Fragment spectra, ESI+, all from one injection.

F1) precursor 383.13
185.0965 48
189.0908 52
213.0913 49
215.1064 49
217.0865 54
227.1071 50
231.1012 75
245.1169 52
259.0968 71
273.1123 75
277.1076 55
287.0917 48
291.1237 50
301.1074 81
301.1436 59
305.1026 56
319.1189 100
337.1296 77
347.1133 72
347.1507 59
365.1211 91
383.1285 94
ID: Probably not a sample metabolite as such: calcium adduct ion, CaC18H28O4Cl+. Confidence 0.62. Retention time: 251 s.

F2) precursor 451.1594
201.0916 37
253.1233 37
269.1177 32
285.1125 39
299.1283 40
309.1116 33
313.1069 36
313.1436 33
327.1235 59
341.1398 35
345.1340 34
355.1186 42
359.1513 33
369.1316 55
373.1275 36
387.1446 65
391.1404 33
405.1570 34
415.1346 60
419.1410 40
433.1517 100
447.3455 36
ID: Unknown. Retention time: 278 s.

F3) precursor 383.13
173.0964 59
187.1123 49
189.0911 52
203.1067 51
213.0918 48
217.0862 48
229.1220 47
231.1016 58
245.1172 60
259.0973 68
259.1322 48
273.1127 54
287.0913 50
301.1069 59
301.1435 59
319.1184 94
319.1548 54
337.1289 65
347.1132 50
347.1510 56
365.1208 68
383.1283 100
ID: Probably not a sample metabolite as such: calcium adduct ion, CaC18H28O4Cl+. Confidence 0.62. Retention time: 280 s.

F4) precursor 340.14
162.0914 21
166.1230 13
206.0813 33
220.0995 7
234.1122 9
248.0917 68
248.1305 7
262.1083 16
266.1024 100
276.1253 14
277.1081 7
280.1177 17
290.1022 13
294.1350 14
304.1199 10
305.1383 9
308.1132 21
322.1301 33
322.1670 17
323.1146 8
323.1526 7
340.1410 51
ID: Low-mass fragments fit 166.1230 C10H16NO+. Retention time: 251 s.

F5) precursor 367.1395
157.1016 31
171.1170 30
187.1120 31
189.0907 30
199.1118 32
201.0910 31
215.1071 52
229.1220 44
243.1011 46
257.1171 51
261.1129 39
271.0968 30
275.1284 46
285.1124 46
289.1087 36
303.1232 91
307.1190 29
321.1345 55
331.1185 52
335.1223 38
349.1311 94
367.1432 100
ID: Low-mass fragments fit 171.1170 C13H15+, 157.1016 C12H13+. Retention time: 260 s.

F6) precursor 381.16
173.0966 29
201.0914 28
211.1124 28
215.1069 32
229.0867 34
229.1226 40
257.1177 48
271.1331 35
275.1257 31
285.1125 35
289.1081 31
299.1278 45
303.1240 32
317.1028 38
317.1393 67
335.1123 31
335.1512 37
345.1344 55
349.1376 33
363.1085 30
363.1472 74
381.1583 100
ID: Probably not a sample metabolite as such: calcium adduct ion, CaC13H31N3O5S+. A better scan would help confirm this. Confidence 0.72. Retention time: 266 s.

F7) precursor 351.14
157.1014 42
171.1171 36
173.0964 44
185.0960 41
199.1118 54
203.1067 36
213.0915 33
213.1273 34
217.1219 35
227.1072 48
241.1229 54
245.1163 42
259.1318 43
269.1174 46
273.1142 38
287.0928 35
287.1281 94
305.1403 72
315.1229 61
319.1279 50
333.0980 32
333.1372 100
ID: Probably not a sample metabolite as such: calcium adduct ion, CaC18H28O2Cl+. Confidence 0.57. Retention time: 255 s.

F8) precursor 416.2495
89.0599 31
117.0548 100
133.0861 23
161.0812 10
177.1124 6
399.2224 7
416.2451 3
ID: Low-mass fragments fit 161.0812 C7H13O4+, 133.0861 C6H13O3+, 117.0548 C5H9O3+, 89.0599 C4H9O2+. Retention time: 257 s.

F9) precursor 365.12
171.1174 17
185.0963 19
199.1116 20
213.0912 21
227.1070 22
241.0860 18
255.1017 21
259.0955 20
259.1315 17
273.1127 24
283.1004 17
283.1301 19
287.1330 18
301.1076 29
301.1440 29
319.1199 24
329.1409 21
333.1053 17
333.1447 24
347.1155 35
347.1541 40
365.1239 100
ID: Probably not a sample metabolite as such: calcium adduct ion, CaC16H25N2O3S+. Confidence 0.71. Retention time: 250 s.

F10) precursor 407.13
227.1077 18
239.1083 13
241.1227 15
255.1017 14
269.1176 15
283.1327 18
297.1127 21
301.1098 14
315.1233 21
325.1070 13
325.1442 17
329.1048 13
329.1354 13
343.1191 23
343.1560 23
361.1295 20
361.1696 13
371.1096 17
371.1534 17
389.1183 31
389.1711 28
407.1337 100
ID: Probably not a sample metabolite as such: calcium adduct ion, CaC18H27N2O4S+. Confidence 0.73. Retention time: 265 s.

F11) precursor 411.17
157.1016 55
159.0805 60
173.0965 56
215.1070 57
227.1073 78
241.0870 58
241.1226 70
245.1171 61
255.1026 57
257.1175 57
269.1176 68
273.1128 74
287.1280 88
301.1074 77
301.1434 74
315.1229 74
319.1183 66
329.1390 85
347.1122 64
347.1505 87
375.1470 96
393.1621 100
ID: Reads as metal adduct ion. A better scan would help confirm this. Confidence 0.69. Retention time: 272 s.

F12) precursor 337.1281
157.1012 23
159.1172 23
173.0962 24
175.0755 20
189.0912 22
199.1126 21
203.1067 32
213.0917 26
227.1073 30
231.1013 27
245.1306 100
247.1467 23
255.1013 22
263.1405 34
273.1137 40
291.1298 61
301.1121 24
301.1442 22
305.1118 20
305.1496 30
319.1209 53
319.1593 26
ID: Low-mass fragments fit 159.1172 C12H15+, 157.1012 C12H13+. Retention time: 255 s.

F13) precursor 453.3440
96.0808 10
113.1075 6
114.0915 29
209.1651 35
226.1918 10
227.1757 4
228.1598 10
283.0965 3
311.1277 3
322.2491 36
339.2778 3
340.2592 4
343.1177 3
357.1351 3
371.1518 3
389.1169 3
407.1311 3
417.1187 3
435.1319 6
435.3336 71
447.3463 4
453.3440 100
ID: Low-mass fragments fit 114.0915 C6H12NO+, 113.1075 C6H13N2+, 96.0808 C6H10N+. Retention time: 258 s.

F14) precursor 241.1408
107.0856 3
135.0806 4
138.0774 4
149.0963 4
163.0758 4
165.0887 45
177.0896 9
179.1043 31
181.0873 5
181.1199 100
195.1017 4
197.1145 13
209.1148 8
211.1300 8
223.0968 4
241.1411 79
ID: Unknown. Retention time: 262 s.

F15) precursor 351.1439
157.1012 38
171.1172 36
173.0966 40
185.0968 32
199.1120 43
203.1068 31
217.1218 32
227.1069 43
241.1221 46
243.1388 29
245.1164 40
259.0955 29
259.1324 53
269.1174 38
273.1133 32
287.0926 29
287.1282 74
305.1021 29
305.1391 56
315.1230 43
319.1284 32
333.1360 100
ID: Low-mass fragments fit 171.1172 C13H15+, 157.1012 C12H13+. Retention time: 261 s.

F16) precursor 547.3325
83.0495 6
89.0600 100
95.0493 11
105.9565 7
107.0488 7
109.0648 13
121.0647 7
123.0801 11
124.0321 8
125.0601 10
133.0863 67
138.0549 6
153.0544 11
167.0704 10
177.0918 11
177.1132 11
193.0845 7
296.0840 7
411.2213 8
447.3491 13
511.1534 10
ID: Low-mass fragments fit 138.0549 C7H8NO2+, 133.0863 C6H13O3+, 125.0601 C7H9O2+, 121.0647 C8H9O+, 109.0648 C7H9O+, 95.0493 C6H7O+, 89.0600 C4H9O2+, 83.0495 C5H7O+. Retention time: 264 s.

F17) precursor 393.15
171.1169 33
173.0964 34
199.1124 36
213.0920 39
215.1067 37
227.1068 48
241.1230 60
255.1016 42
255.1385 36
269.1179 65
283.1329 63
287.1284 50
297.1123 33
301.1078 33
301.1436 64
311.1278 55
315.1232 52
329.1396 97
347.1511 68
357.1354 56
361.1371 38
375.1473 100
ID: Probably not a sample metabolite as such: calcium adduct ion, CaC15H31NO6S+. Confidence 0.68. Retention time: 277 s.

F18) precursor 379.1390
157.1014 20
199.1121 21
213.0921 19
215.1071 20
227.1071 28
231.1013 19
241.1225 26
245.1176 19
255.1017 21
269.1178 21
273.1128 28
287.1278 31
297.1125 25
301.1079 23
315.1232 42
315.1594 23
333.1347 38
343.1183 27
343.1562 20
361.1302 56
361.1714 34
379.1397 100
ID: Low-mass fragments fit 157.1014 C12H13+. Retention time: 275 s.

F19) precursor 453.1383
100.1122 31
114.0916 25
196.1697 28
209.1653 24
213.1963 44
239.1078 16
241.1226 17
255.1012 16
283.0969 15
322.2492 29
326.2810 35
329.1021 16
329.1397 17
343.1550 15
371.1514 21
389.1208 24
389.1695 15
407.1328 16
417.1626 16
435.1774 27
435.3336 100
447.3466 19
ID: Low-mass fragments fit 114.0916 C6H12NO+, 100.1122 C6H14N+. Retention time: 269 s.

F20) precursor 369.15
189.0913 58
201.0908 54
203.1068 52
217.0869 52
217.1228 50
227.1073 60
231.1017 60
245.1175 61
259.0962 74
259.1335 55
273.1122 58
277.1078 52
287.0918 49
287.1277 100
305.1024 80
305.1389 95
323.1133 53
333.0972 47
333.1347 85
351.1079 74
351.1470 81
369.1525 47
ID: Probably not a sample metabolite as such: calcium adduct ion, CaC13H31NO6S+. Confidence 0.67. Retention time: 252 s.

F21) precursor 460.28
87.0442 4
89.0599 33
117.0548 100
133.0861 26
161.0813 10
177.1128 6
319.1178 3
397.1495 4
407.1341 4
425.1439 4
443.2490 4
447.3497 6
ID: Low-mass fragments fit 161.0813 C7H13O4+, 133.0861 C6H13O3+, 117.0548 C5H9O3+, 89.0599 C4H9O2+. Retention time: 271 s.

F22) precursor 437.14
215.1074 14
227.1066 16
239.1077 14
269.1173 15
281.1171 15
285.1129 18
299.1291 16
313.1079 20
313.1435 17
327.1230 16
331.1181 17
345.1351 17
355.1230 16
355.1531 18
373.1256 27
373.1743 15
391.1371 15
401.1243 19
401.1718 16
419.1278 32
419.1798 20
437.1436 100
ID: Probably not a sample metabolite as such: calcium adduct ion, CaC15H29N2O10+. Confidence 0.67. Retention time: 269 s.

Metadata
Source given for the study: environmental samples
MS platform: Q Exactive
Latitude and longitude as deposited: 34.85 N, 121.40 W
Method: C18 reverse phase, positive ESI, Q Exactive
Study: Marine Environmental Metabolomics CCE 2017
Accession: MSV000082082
